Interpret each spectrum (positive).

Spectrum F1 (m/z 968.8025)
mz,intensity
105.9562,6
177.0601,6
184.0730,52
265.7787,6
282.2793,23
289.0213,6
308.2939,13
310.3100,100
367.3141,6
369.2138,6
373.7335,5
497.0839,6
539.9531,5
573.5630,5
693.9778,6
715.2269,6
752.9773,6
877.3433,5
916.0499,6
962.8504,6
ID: Likely formula C57H110NO8P ([M+H]+, ion C57H111NO8P+). Confidence 0.71. Retention 65.3 min.
Assigned peaks: 184.0730 = C5H15NO4P+; 282.2793 = C18H36NO+; 308.2939 = C20H38NO+; 310.3100 = C20H40NO+; 573.5630 = C39H73O2+

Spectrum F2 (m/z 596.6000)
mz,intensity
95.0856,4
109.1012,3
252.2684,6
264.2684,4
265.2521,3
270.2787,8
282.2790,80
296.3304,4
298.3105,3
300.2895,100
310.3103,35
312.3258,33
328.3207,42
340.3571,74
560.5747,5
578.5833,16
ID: Formula candidates: C38H78NO3+ 0.57. If C38H78NO3+: fragments: 578.5833 C38H76NO2+, 560.5747 C38H74NO+, 340.3571 C22H46NO+, 328.3207 C20H42NO2+, 312.3258 C20H42NO+, 310.3103 C20H40NO+, 300.2895 C18H38NO2+, 282.2790 C18H36NO+, 270.2787 C17H36NO+, 264.2684 C18H34N+, 252.2684 C17H34N+, 95.0856 C7H11+. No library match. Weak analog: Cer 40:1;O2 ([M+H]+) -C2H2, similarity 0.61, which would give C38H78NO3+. Retention 65.7 min.

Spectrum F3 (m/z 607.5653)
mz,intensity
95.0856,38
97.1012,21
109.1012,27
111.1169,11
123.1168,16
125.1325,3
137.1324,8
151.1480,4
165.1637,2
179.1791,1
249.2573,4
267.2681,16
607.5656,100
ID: Composition C39H75O4+; not identified further. Class: Glycerolipids. Confidence 1.00. Retention 65.7 min.
Assigned peaks: 95.0856 = C7H11+; 97.1012 = C7H13+; 109.1012 = C8H13+; 111.1169 = C8H15+; 123.1168 = C9H15+; 125.1325 = C9H17+; 137.1324 = C10H17+; 151.1480 = C11H19+; 165.1637 = C12H21+; 249.2573 = C18H33+; 267.2681 = C18H35O+; 607.5656 = C39H75O4+ (precursor)

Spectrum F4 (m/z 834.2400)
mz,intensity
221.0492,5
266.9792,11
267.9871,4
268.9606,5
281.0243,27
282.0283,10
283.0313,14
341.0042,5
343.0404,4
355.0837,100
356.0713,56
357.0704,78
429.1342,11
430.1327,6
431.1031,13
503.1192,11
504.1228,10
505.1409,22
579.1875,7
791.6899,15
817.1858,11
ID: Likely siloxane background ion. A better scan would help confirm this. Confidence 0.93. Retention 65.5 min.

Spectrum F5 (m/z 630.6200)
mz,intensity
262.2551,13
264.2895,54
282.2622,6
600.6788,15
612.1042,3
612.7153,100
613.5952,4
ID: Composition C42H80NO2+; not identified further. A better scan would help confirm this. Some main peaks are unassigned, so the spectrum may be mixed. Retention 65.0 min.

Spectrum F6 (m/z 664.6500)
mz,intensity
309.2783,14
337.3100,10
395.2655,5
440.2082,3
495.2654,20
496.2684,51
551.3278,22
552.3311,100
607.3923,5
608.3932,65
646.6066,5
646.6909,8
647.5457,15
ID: Ion formula probably C43H84NO3+. The selected precursor is its M+2 isotope peak. Retention 65.3 min.

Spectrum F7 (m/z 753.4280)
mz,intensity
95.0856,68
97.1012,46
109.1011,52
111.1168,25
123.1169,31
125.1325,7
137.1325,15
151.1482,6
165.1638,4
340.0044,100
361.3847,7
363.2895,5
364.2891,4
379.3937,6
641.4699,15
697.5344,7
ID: Low-mass fragments fit 151.1482 C11H19+, 137.1325 C10H17+, 125.1325 C9H17+, 123.1169 C9H15+, 111.1168 C8H15+, 109.1011 C8H13+, 97.1012 C7H13+, 95.0856 C7H11+. No confident formula. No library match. Retention 64.7 min.

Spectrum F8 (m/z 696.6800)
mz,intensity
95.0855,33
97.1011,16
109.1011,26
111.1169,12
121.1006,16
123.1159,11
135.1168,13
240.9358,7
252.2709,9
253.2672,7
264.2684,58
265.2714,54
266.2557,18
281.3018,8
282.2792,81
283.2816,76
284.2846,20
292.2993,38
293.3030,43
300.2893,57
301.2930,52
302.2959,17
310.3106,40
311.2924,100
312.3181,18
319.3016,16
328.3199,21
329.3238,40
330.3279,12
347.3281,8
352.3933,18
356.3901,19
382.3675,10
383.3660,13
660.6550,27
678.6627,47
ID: Low-mass fragments fit 135.1168 C10H15+, 111.1169 C8H15+, 109.1011 C8H13+, 97.1011 C7H13+, 95.0855 C7H11+. No confident formula. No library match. Retention 65.2 min.

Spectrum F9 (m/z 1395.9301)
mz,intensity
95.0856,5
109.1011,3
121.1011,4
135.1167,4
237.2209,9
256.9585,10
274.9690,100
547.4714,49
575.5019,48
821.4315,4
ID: Likely formula C75H138O17P2 ([M+Na]+, ion C75H138NaO17P2+). Class: Glycerophospholipids. Confidence 0.82. Retention 65.1 min.
Assigned peaks: 95.0856 = C7H11+; 121.1011 = C9H13+; 135.1167 = C10H15+; 237.2209 = C16H29O+; 256.9585 = C3H8NaO8P2+

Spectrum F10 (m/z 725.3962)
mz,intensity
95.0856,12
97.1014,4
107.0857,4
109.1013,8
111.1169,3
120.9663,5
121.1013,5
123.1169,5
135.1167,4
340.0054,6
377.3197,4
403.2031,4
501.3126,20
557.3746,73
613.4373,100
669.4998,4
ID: Low-mass fragments fit 121.1013 C9H13+, 109.1013 C8H13+, 95.0856 C7H11+. No confident formula. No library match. Retention 64.7 min.

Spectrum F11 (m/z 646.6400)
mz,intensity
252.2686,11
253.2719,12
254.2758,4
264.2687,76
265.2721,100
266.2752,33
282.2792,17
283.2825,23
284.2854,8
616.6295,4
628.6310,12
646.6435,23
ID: Likely inorganic or metal-containing ion. A better scan would help confirm this. Confidence 0.78. Retention 65.3 min.

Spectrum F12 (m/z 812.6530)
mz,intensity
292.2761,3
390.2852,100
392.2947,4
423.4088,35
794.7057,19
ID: Composition C47H91NO7P+; not identified further. A better scan would help confirm this. Retention 65.2 min.

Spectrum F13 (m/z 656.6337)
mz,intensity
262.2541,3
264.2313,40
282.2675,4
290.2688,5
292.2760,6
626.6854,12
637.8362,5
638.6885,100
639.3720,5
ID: Ion formula probably C44H82NO2+. A better scan would help confirm this. Some main peaks are unassigned, so the spectrum may be mixed. Retention 64.7 min.

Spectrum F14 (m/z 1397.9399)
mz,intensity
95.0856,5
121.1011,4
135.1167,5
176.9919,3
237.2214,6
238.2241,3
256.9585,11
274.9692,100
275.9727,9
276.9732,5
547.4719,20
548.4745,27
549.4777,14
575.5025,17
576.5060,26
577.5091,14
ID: Ion formula probably C75H138NaO17P2+. The selected precursor is its M+2 isotope peak. Retention 65.1 min.

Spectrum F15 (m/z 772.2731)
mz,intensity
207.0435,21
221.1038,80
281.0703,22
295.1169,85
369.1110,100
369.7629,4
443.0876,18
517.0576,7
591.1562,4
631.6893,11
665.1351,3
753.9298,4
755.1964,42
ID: Likely siloxane background ion. A better scan would help confirm this. Confidence 0.93. Retention 65.7 min.

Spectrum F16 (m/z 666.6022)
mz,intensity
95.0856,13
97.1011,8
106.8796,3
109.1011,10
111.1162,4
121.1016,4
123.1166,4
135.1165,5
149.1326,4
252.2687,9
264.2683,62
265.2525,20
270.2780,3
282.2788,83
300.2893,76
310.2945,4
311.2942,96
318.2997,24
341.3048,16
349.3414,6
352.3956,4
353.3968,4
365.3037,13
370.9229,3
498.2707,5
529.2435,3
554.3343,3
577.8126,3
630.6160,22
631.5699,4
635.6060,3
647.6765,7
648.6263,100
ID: Ion formula probably C41H80NO5+. Confidence 0.66. Retention 64.8 min.
Assigned peaks: 95.0856 = C7H11+; 97.1011 = C7H13+; 109.1011 = C8H13+; 135.1165 = C10H15+; 252.2687 = C17H34N+; 264.2683 = C18H34N+; 265.2525 = C18H33O+; 282.2788 = C18H36NO+; 300.2893 = C18H38NO2+; 311.2942 = C20H39O2+; 318.2997 = C18H40NO3+; 341.3048 = C21H41O3+; 352.3956 = C24H50N+; 365.3037 = C23H41O3+; 631.5699 = C41H75O4+

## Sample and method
Species: Homo sapiens
Instrument: LTQ Orbitrap Velos
Time: 36 h
Method: lipidomics, positive mode, LTQ Orbitrap Velos, HSS T3 column
Material: primary human airway epithelial cells
Extract: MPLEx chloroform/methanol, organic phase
Treatment: mock infection
Title: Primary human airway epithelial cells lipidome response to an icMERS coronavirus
